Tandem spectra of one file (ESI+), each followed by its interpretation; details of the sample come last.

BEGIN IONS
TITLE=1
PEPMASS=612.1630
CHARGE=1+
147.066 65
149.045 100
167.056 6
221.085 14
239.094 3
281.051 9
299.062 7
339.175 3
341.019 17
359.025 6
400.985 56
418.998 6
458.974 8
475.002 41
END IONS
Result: Likely siloxane background ion. Observed at 853 s.

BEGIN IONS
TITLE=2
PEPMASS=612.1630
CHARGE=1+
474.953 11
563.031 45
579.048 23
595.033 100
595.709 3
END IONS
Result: Likely siloxane background ion. A better scan would help confirm this. Observed at 854 s.

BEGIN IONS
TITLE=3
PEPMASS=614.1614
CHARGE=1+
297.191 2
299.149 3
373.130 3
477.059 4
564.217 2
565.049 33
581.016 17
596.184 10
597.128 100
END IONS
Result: Likely siloxane background ion. A better scan would help confirm this. Observed at 858 s.

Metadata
MS platform: LTQ Velos ETD
Preparation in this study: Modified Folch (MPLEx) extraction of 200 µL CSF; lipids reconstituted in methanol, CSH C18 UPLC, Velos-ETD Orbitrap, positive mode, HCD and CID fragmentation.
Method: lipidomics LC-MS/MS positive mode
Run type: pooled QC
Dataset: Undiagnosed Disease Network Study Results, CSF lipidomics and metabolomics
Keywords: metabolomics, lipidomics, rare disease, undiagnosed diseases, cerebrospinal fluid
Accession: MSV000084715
